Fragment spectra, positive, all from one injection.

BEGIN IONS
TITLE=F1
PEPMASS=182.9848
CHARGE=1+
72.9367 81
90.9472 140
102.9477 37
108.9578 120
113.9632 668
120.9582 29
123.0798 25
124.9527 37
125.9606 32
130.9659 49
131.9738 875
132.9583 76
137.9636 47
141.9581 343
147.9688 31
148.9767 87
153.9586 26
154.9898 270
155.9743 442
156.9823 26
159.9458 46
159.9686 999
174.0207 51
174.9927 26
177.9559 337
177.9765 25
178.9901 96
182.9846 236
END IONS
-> Reads as inorganic or metal-containing ion. Estimated probability 0.80. Retention 837 s.

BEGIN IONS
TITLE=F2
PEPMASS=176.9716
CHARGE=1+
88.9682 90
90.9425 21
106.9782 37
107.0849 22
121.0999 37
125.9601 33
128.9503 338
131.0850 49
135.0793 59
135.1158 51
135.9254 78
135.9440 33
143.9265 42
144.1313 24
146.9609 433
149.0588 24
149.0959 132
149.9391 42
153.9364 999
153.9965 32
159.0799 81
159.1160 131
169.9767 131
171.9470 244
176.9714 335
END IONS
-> Reads as inorganic or metal-containing ion. Estimated probability 0.80. Retention 845 s.

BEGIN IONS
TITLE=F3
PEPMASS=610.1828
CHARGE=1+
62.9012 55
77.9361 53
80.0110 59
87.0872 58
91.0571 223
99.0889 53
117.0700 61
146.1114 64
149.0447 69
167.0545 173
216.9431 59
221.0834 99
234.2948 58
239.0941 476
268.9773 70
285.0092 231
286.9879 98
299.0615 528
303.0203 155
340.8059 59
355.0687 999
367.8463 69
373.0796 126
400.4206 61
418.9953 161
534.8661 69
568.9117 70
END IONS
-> Reads as siloxane background ion. Estimated probability 0.95. Retention 821 s.

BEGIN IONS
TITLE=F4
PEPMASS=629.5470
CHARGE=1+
55.9359 10
61.0214 11
88.1017 10
89.0591 19
101.8516 11
111.0051 27 C3H4NaO3+
111.1229 10
123.0795 12
154.1308 10
193.0824 19
417.3666 25 C26H50NaO2+
496.6911 11
508.1661 10
510.9476 11
541.5304 490
567.5464 132 C38H72NaO+
611.5363 398 C39H72NaO3+
629.5485 999 C39H74NaO4+ (precursor)
END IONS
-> Ion formula probably C39H74NaO4+. Estimated probability 0.68. Retention 793 s.

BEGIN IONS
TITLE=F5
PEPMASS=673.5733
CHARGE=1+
104.9384 98
112.0465 101
123.0410 924
133.0854 128
181.0828 618 C8H14NaO3+
195.0984 349 C9H16NaO3+
203.8666 130
204.8163 105
418.4207 118
457.8133 169
501.4607 328 C32H62NaO2+
515.4773 602
517.6717 111
530.5240 177
543.5077 159 C35H68NaO2+
557.4855 224 C35H66NaO3+
560.3340 121
569.4207 129
571.4974 306
573.5147 326
587.5422 109 C39H71O3+
599.5308 406
613.5521 999 C39H74NaO3+
615.5316 251
655.5652 106 C41H76NaO4+
667.5015 110
END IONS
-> Ion formula probably C41H78NaO5+. Retention 802 s.

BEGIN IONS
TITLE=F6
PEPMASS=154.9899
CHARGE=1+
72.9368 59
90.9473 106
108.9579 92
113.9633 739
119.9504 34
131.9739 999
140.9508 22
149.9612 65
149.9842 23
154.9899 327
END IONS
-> Reads as inorganic or metal-containing ion. Estimated probability 0.80. Retention 838 s.

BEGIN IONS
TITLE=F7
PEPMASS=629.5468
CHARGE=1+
63.0416 11
65.9730 11
68.8876 10
89.0594 25
109.1017 13 C8H13+
111.0050 24 C3H4NaO3+
115.9182 11
123.0414 36
123.0805 24
133.0864 20
151.1471 12 C11H19+
158.0668 12
255.2330 13 C16H31O2+
285.0930 11
457.3608 15 C28H50NaO3+
498.8591 11
541.5322 155
567.5465 55 C38H72NaO+
569.4777 14
571.5002 28
583.5347 23
596.2956 13
611.5347 179 C39H72NaO3+
629.5459 999 C39H74NaO4+ (precursor)
END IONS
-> Ion formula probably C39H74NaO4+. Estimated probability 0.68. Retention 804 s.

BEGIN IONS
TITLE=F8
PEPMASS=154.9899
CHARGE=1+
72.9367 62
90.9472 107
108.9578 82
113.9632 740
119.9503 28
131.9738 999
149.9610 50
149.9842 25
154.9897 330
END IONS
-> Reads as inorganic or metal-containing ion. Estimated probability 0.80. Retention 839 s.

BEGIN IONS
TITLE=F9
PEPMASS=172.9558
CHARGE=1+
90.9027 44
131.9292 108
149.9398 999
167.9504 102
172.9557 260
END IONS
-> Reads as inorganic or metal-containing ion. Estimated probability 0.80. Retention 841 s.

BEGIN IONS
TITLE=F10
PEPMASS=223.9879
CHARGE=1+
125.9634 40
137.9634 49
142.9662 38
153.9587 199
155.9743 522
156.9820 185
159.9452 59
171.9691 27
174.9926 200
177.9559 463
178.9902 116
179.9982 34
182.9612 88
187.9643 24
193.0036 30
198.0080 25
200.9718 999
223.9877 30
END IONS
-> Reads as inorganic or metal-containing ion. Estimated probability 0.80. Retention 843 s.

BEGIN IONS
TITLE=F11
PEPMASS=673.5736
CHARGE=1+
55.9064 67
65.9682 89
68.9197 89
82.0996 89
89.0593 159
96.0404 87
109.1013 92 C8H13+
123.0412 176
133.1440 88
137.0564 92 C6H10NaO2+
137.0721 75
160.1795 78
161.8071 85
186.8099 77
230.8286 82
341.1713 105
342.0589 84
379.0988 98
470.7751 83
501.4633 136
541.4890 143
557.4883 222 C35H66NaO3+
571.4979 260
573.5174 111 C36H70NaO3+
599.5345 217
613.5523 999 C39H74NaO3+
655.5843 308
END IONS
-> Ion formula probably C41H78NaO5+. Retention 832 s.

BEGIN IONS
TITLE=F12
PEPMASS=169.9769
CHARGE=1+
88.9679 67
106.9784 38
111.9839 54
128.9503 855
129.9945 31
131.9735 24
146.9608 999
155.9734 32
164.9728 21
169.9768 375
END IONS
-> Reads as inorganic or metal-containing ion. Estimated probability 0.80. Retention 841 s.

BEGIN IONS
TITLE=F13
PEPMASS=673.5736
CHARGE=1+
57.0610 137
72.0700 138
104.9663 159
123.0415 818
137.0573 498 C6H10NaO2+
149.1315 140 C11H17+
181.0828 539 C8H14NaO3+
193.0824 152 C9H14NaO3+
216.8064 147
240.0641 158
283.7166 152
387.3242 153 C24H44NaO2+
409.0485 133
426.9514 160
496.3131 162
501.4633 276
515.4793 454
531.4676 220
541.4919 272 C35H66NaO2+
557.4893 268 C35H66NaO3+
571.5048 287
599.5355 640
613.5493 999 C39H74NaO3+
615.5309 370
655.5957 473
END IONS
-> Ion formula probably C41H78NaO5+. Retention 813 s.

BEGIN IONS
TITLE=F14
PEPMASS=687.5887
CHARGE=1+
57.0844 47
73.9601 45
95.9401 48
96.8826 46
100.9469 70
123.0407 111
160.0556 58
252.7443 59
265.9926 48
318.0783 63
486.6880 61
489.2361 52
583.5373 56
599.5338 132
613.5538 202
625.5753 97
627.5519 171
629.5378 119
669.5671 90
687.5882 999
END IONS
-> Tentative formulas, best first: C39H79N2O7+ (51% of fragment height). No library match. Retention 819 s.

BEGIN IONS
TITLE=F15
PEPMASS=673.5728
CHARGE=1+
66.9685 87
69.0699 89 C5H9+
123.0410 158
123.1153 129
133.0852 192
137.0574 128 C6H10NaO2+
149.1913 107
165.0889 126 C8H14NaO2+
206.9885 116
339.8834 108
350.9938 93
369.1360 101
501.4598 194 C32H62NaO2+
514.4828 92
557.4907 165 C35H66NaO3+
561.1587 110
571.5038 263
578.8102 162
599.5304 237
613.5514 999 C39H74NaO3+
655.5883 250
END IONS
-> Ion formula probably C41H78NaO5+. Retention 834 s.

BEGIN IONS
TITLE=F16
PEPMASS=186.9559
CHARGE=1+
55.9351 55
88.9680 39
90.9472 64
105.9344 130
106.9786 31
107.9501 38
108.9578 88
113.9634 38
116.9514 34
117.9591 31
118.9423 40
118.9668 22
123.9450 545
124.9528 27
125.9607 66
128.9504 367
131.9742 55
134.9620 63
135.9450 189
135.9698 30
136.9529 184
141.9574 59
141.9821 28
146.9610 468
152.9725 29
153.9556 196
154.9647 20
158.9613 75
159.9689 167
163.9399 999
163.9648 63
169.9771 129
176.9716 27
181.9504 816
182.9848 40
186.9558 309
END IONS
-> Reads as inorganic or metal-containing ion. Estimated probability 0.80. Retention 844 s.

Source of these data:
Instrument: LTQ Orbitrap Elite
Sample metadata: run type: standard; material: sea spray aerosol on filter
Title: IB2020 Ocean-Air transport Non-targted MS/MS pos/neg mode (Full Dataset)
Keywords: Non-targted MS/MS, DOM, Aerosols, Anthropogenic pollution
